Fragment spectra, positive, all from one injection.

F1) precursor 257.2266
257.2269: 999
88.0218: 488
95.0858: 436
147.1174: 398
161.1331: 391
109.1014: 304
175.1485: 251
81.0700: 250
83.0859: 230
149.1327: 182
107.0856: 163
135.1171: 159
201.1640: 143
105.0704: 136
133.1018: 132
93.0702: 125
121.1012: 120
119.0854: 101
Ion formula C19H29+; adduct and structure open. Likely class: Steroids and steroid derivatives. (p = 1.00). Retention 20.0 min.
Possible structures (probability): Androstane-3,17-diol, CC12CCC3C(CCC4CC(O)CCC43C)C1CCC2O as [M+H-2H2O]+ (0.08) | CC12CCCC1C1CC=C3CC(O)CCC3(C)C1CC2 as [M+H-H2O]+ (0.08) | CC12CCCC=C1CCC1C2CCC2(C)C(O)CCC12 as [M+H-H2O]+ (0.08) | none of these (0.76)
Peak assignments: 81.0700 C6H9+ | 83.0859 C6H11+ | 93.0702 C7H9+ | 95.0858 C7H11+ | 105.0704 C8H9+ | 107.0856 C8H11+ | 109.1014 C8H13+ | 119.0854 C9H11+ | 121.1012 C9H13+ | 133.1018 C10H13+ | 135.1171 C10H15+ | 147.1174 C11H15+ | 149.1327 C11H17+ | 161.1331 C12H17+ | 175.1485 C13H19+ | 201.1640 C15H21+ | 257.2269 C19H29+ (precursor)

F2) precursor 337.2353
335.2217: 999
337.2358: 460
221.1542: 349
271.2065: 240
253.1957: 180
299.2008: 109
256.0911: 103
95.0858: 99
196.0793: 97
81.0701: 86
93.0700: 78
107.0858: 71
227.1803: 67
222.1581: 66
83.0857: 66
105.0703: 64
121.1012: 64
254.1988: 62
Best ion formula, uncertain: C20H33O4+. The call may need more than this one scan. Retention 20.0 min.

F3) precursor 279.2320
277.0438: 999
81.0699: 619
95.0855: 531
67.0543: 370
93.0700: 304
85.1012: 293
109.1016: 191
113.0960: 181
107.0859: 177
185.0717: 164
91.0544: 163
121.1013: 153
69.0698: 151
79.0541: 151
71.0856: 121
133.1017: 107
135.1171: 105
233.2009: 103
Ion formula C18H31O2+; adduct and structure open. (p = 1.00). Retention 20.0 min.
Peak assignments: 67.0543 C5H7+ | 69.0698 C5H9+ | 71.0856 C5H11+ | 79.0541 C6H7+ | 81.0699 C6H9+ | 85.1012 C6H13+ | 91.0544 C7H7+ | 93.0700 C7H9+ | 95.0855 C7H11+ | 107.0859 C8H11+ | 109.1016 C8H13+ | 113.0960 C7H13O+ | 121.1013 C9H13+ | 133.1017 C10H13+ | 135.1171 C10H15+

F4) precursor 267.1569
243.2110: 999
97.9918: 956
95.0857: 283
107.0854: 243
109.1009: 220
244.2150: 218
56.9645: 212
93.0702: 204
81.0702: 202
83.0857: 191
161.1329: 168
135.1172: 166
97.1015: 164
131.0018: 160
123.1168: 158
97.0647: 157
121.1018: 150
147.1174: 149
Best ion formula, uncertain: C13H24NaO4+. Another ion of the same compound would help confirm this. Retention 20.0 min.

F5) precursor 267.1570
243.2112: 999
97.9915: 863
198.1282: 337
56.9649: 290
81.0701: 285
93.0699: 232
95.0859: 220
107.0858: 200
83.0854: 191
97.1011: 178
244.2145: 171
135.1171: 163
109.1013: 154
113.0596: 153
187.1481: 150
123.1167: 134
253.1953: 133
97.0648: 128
Best ion formula, uncertain: C13H24NaO4+. Another ion of the same compound would help confirm this. Much of the strong signal is not assigned to this ion. Retention 20.1 min.

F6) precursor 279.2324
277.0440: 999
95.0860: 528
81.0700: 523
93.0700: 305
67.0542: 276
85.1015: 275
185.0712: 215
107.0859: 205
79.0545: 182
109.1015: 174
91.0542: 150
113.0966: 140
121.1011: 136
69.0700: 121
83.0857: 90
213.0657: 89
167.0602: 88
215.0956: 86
Ion formula C18H31O2+; adduct and structure open. (p = 0.99). Retention 20.1 min.
Peak assignments: 67.0542 C5H7+ | 69.0700 C5H9+ | 79.0545 C6H7+ | 81.0700 C6H9+ | 83.0857 C6H11+ | 85.1015 C6H13+ | 91.0542 C7H7+ | 93.0700 C7H9+ | 95.0860 C7H11+ | 107.0859 C8H11+ | 109.1015 C8H13+ | 113.0966 C7H13O+ | 121.1011 C9H13+

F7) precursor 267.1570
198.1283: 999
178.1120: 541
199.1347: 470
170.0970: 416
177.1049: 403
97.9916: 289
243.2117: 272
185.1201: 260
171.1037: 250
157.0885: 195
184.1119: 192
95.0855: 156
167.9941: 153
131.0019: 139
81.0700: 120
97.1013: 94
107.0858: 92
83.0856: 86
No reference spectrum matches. No confident formula. Fragments with one fitting formula: 170.0970 C12H12N+, 97.1013 C7H13+, 95.0855 C7H11+, 83.0856 C6H11+, 81.0700 C6H9+. Retention 20.1 min.

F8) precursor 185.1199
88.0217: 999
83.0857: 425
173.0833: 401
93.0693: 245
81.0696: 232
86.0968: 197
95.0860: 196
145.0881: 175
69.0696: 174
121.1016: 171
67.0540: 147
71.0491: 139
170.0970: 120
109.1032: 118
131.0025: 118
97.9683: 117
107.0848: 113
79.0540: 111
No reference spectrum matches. No confident formula. Fragments with one fitting formula: 170.0970 C12H12N+, 121.1016 C9H13+. Retention 20.1 min.

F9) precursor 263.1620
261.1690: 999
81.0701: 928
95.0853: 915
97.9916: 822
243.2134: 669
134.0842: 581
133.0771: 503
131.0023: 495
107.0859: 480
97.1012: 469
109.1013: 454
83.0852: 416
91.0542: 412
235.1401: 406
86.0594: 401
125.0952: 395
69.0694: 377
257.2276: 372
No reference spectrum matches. No confident formula. Fragments with one fitting formula: 109.1013 C8H13+, 107.0859 C8H11+, 97.1012 C7H13+, 95.0853 C7H11+, 83.0852 C6H11+, 81.0701 C6H9+, 69.0694 C5H9+. Retention 20.1 min.

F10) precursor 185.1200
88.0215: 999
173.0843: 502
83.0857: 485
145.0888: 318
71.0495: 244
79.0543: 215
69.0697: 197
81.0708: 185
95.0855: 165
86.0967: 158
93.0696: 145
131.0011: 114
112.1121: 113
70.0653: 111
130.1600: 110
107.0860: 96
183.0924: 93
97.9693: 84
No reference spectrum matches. No confident formula. Retention 20.2 min.

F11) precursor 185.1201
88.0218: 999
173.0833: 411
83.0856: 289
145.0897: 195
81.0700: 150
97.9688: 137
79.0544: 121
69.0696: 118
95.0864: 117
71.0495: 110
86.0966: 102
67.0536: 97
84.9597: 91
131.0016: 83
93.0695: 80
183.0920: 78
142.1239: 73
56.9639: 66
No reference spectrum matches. No confident formula. Fragments with one fitting formula: 95.0864 C7H11+. Retention 20.2 min.

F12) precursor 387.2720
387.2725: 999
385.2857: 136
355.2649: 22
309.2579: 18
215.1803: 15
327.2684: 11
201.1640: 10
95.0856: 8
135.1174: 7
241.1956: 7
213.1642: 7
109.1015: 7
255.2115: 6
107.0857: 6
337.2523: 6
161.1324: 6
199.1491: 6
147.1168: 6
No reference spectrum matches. No confident formula. Fragments with one fitting formula: 135.1174 C10H15+, 95.0856 C7H11+. Retention 20.2 min.

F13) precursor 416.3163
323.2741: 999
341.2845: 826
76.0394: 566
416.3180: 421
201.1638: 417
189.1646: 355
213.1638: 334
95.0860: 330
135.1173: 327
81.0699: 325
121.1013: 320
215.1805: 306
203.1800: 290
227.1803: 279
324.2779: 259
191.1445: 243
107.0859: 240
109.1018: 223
Likely Glycolithocholic acid, CC(CCC(=O)NCC(=O)O)C1CCC2C3CCC4CC(O)CCC4(C)C3CCC12C or a close isomer (C26H43NO4, [M+H-H2O]+). (p = 0.78). Retention 20.4 min.
Possible structures for C26H43NO4 [M+H-H2O]+ (probability): Glycolithocholic acid, CC(CCC(=O)NCC(=O)O)C1CCC2C3CCC4CC(O)CCC4(C)C3CCC12C (0.21) | none of these (0.79)
Peak assignments: 76.0394 C2H6NO2+ | 81.0699 C6H9+ | 95.0860 C7H11+ | 107.0859 C8H11+ | 109.1018 C8H13+ | 121.1013 C9H13+ | 135.1173 C10H15+ | 189.1646 C14H21+ | 201.1638 C15H21+ | 203.1800 C15H23+ | 213.1638 C16H21+ | 215.1805 C16H23+ | 227.1803 C17H23+ | 323.2741 C24H35+ | 341.2845 C24H37O+ | 416.3180 C26H42NO3+ (precursor)

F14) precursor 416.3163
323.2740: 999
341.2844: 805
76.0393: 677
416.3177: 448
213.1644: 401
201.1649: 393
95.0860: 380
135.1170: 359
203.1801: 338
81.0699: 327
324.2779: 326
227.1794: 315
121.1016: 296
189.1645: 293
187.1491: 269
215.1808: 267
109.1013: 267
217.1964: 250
Likely Glycolithocholic acid, CC(CCC(=O)NCC(=O)O)C1CCC2C3CCC4CC(O)CCC4(C)C3CCC12C or a close isomer (C26H43NO4, [M+H-H2O]+). Likely class: Steroids and steroid derivatives. (p = 0.84). Retention 20.4 min.
Peak assignments: 76.0393 C2H6NO2+ | 81.0699 C6H9+ | 95.0860 C7H11+ | 109.1013 C8H13+ | 121.1016 C9H13+ | 135.1170 C10H15+ | 187.1491 C14H19+ | 189.1645 C14H21+ | 201.1649 C15H21+ | 203.1801 C15H23+ | 213.1644 C16H21+ | 215.1808 C16H23+ | 217.1964 C16H25+ | 227.1794 C17H23+ | 323.2740 C24H35+ | 341.2844 C24H37O+ | 416.3177 C26H42NO3+ (precursor)

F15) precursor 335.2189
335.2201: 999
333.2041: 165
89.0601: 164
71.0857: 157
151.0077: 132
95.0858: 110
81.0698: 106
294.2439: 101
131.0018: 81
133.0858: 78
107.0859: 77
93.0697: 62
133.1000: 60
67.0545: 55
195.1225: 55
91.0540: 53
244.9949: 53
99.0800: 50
C18H32NaO4+; most likely C18H32O4 as [M+Na]+. No structure assigned. (p = 0.73). Retention 20.4 min.
Peak assignments: 67.0545 C5H7+ | 71.0857 C5H11+ | 81.0698 C6H9+ | 91.0540 C7H7+ | 93.0697 C7H9+ | 95.0858 C7H11+ | 99.0800 C6H11O+ | 107.0859 C8H11+ | 335.2201 C18H32NaO4+ (precursor)

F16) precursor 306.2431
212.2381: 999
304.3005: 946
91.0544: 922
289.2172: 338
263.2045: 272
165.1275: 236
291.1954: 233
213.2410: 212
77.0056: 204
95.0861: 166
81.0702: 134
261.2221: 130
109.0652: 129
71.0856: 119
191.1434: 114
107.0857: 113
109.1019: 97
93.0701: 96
Best ion formula, uncertain: C19H32NO2+. Retention 20.4 min.

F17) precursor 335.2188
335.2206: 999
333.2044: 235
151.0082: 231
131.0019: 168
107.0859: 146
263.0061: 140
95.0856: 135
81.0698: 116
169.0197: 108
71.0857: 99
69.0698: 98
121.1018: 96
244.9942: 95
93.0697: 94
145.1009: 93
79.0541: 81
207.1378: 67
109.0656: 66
Best ion formula, uncertain: C18H32NaO4+. (p = 0.64). Retention 20.5 min.
Peak assignments: 69.0698 C5H9+ | 71.0857 C5H11+ | 79.0541 C6H7+ | 81.0698 C6H9+ | 93.0697 C7H9+ | 95.0856 C7H11+ | 107.0859 C8H11+ | 109.0656 C7H9O+ | 121.1018 C9H13+ | 145.1009 C11H13+ | 207.1378 C13H19O2+ | 335.2206 C18H32NaO4+ (precursor)

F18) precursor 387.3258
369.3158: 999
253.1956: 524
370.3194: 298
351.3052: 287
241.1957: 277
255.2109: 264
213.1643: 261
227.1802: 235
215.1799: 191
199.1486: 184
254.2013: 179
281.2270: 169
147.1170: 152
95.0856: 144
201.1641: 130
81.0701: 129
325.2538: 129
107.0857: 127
C26H43O2+; most likely C26H46O4 as [M+H-2H2O]+. No structure assigned. Likely class: Steroids and steroid derivatives. (p = 0.86). Retention 20.5 min.
Possible structures (probability): CCC(O)CCC(C)C1CCC2C3C(O)CC4CC(O)CCC4(C)C3CC(O)C12C as [M+H-2H2O]+ (0.15) | CC(CCC(C)(C)O)C1CCC2C3C(O)CC4CC(O)CCC4(C)C3CC(O)C12C as [M+H-2H2O]+ (0.15) | C=C(C)CCC(C)C1CCC2C3C(O)CC4CC(O)CCC4(C)C3CC(O)C12C as [M+H-H2O]+ (0.07) | none of these (0.63)
Peak assignments: 81.0701 C6H9+ | 95.0856 C7H11+ | 107.0857 C8H11+ | 147.1170 C11H15+ | 199.1486 C15H19+ | 201.1641 C15H21+ | 213.1643 C16H21+ | 215.1799 C16H23+ | 227.1802 C17H23+ | 241.1957 C18H25+ | 255.2109 C19H27+ | 325.2538 C23H33O+ | 351.3052 C26H39+ | 369.3158 C26H41O+

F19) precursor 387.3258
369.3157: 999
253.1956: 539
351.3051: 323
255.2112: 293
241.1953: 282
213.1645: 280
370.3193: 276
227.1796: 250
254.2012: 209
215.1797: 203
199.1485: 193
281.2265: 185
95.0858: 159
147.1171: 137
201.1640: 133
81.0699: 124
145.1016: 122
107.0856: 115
C26H43O2+; most likely C26H46O4 as [M+H-2H2O]+. No structure assigned. Likely class: Steroids and steroid derivatives. (p = 0.87). Retention 20.6 min.
Possible structures (probability): CCC(O)CCC(C)C1CCC2C3C(O)CC4CC(O)CCC4(C)C3CC(O)C12C as [M+H-2H2O]+ (0.15) | CC(CCC(C)(C)O)C1CCC2C3C(O)CC4CC(O)CCC4(C)C3CC(O)C12C as [M+H-2H2O]+ (0.15) | C=C(C)CCC(C)C1CCC2C3C(O)CC4CC(O)CCC4(C)C3CC(O)C12C as [M+H-H2O]+ (0.07) | none of these (0.63)
Peak assignments: 81.0699 C6H9+ | 95.0858 C7H11+ | 107.0856 C8H11+ | 145.1016 C11H13+ | 147.1171 C11H15+ | 199.1485 C15H19+ | 201.1640 C15H21+ | 213.1645 C16H21+ | 215.1797 C16H23+ | 227.1796 C17H23+ | 241.1953 C18H25+ | 255.2112 C19H27+ | 351.3051 C26H39+ | 369.3157 C26H41O+

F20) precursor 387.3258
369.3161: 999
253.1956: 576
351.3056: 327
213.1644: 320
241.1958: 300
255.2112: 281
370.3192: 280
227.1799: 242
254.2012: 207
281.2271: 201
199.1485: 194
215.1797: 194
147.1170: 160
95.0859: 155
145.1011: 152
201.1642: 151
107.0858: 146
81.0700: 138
C26H43O2+; most likely C26H46O4 as [M+H-2H2O]+. No structure assigned. (p = 0.87). Retention 20.6 min.
Possible structures (probability): CCC(O)CCC(C)C1CCC2C3C(O)CC4CC(O)CCC4(C)C3CC(O)C12C as [M+H-2H2O]+ (0.15) | CC(CCC(C)(C)O)C1CCC2C3C(O)CC4CC(O)CCC4(C)C3CC(O)C12C as [M+H-2H2O]+ (0.15) | C=C(C)CCC(C)C1CCC2C3C(O)CC4CC(O)CCC4(C)C3CC(O)C12C as [M+H-H2O]+ (0.07) | none of these (0.63)
Peak assignments: 81.0700 C6H9+ | 95.0859 C7H11+ | 107.0858 C8H11+ | 145.1011 C11H13+ | 147.1170 C11H15+ | 199.1485 C15H19+ | 201.1642 C15H21+ | 213.1644 C16H21+ | 215.1797 C16H23+ | 227.1799 C17H23+ | 241.1958 C18H25+ | 255.2112 C19H27+ | 351.3056 C26H39+ | 369.3161 C26H41O+

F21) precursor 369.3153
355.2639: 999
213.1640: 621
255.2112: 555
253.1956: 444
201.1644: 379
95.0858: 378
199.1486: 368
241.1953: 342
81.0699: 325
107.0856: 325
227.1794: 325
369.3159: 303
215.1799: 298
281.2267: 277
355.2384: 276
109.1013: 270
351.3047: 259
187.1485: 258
Ion formula C26H41O+; adduct and structure open. (p = 0.99). Retention 20.6 min.
Peak assignments: 81.0699 C6H9+ | 95.0858 C7H11+ | 107.0856 C8H11+ | 109.1013 C8H13+ | 187.1485 C14H19+ | 199.1486 C15H19+ | 201.1644 C15H21+ | 213.1640 C16H21+ | 215.1799 C16H23+ | 227.1794 C17H23+ | 241.1953 C18H25+ | 253.1956 C19H25+ | 255.2112 C19H27+ | 281.2267 C21H29+ | 351.3047 C26H39+ | 369.3159 C26H41O+ (precursor)

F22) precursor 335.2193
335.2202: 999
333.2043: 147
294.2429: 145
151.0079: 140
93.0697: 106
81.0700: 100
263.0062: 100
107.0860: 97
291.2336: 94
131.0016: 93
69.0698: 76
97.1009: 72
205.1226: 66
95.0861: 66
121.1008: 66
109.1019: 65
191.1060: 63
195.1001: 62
C18H32NaO4+; most likely C18H32O4 as [M+Na]+. No structure assigned. (p = 0.71). Retention 20.6 min.
Peak assignments: 69.0698 C5H9+ | 81.0700 C6H9+ | 93.0697 C7H9+ | 95.0861 C7H11+ | 97.1009 C7H13+ | 107.0860 C8H11+ | 109.1019 C8H13+ | 121.1008 C9H13+ | 195.1001 C9H16NaO3+ | 335.2202 C18H32NaO4+ (precursor)

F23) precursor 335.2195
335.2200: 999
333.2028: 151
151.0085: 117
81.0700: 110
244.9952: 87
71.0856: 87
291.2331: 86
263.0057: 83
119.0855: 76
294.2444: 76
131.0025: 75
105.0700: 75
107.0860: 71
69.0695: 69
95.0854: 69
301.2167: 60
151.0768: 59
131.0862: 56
Best ion formula, uncertain: C18H32NaO4+. (p = 0.66). Retention 20.7 min.
Peak assignments: 69.0695 C5H9+ | 71.0856 C5H11+ | 81.0700 C6H9+ | 95.0854 C7H11+ | 105.0700 C8H9+ | 107.0860 C8H11+ | 119.0855 C9H11+ | 131.0862 C10H11+ | 335.2200 C18H32NaO4+ (precursor)

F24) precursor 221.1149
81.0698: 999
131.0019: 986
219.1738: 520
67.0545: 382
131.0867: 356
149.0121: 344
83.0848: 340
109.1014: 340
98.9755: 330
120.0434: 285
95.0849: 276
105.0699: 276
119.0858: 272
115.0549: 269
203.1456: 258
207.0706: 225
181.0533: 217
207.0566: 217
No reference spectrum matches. No confident formula. Fragments with one fitting formula: 109.1014 C8H13+, 81.0698 C6H9+, 67.0545 C5H7+. Retention 21.0 min.

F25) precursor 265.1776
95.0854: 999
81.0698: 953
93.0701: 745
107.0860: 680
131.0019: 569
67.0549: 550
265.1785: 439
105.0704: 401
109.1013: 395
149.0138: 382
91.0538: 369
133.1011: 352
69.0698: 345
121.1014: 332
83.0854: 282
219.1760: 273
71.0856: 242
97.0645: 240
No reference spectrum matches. No confident formula. Fragments with one fitting formula: 109.1013 C8H13+, 95.0854 C7H11+, 91.0538 C7H7+, 83.0854 C6H11+, 81.0698 C6H9+, 71.0856 C5H11+, 69.0698 C5H9+, 67.0549 C5H7+. Often a marker: 91.0538 (benzyl or tropylium); isomers are possible. Retention 21.0 min.

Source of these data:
Acquired on: maXis
Study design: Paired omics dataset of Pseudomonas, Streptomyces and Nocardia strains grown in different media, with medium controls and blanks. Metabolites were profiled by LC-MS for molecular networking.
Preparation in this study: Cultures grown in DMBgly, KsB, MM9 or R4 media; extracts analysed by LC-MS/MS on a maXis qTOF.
Medium: KsB
Run type: medium control
Project: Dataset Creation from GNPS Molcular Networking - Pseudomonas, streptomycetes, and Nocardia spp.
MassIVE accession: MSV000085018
